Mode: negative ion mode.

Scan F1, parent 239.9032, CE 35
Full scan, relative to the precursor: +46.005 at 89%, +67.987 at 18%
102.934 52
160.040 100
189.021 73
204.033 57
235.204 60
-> Likely iron adduct ion: FeC3H4O7S-. This scan alone may not settle the call. Elutes at 5.8 min.

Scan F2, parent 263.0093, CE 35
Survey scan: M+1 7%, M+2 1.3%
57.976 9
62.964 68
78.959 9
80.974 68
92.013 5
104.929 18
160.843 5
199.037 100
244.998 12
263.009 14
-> Best ion formula, uncertain: C5H13O8P2-. Elutes at 5.8 min.
Assigned peaks: 78.959 O3P- (C5H13O5P lost); 80.974 H2O3P- (C5H11O5P lost); 244.998 C5H11O7P2- (H2O lost); 263.009 C5H13O8P2- (precursor)

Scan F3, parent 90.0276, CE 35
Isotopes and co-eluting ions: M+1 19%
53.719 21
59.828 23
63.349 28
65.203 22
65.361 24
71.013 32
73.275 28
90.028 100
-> Best ion formula, uncertain: C3H5O3-. What was isolated is the M+1 isotope of that ion. Elutes at 5.8 min.

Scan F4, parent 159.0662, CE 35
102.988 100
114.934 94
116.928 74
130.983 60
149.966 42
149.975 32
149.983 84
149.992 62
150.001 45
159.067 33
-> Composition C7H11O4-; not identified further. This scan alone may not settle the call. Some main peaks are unassigned, so the spectrum may be mixed. The spectrum may be mixed. Elutes at 5.8 min.

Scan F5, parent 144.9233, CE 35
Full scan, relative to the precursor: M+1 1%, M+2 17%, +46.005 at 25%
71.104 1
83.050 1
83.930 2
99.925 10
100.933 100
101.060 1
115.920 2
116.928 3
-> Reads as inorganic or metal-containing ion. Elutes at 5.9 min.

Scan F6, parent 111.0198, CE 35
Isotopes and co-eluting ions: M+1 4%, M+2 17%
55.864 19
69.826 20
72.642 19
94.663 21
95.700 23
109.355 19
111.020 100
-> Best ion formula, uncertain: C4H3N2O2-. This scan alone may not settle the call. Elutes at 5.9 min.

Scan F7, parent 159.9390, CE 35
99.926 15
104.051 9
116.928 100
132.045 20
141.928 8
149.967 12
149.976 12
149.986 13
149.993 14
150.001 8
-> Reads as inorganic or metal-containing ion. The spectrum may be mixed. Elutes at 5.9 min.

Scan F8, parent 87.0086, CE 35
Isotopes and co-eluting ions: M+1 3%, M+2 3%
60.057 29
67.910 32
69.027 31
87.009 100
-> Composition C3H3O3-; not identified further. May be an in-source fragment. Elutes at 5.9 min.

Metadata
Source: Homo sapiens
Mass spectrometer: Thermo Fusion Tribrid Orbitrap
Material: colon biopsy
Clinical group: non-IBD control
Treatment: none (non-IBD control)
Sample metadata: sample source: Biopsy; chromatography: Reversed phase; ACQUITY UPLC CSH C18 (100 x 1 mm, 1.7 um); factor: Control
Data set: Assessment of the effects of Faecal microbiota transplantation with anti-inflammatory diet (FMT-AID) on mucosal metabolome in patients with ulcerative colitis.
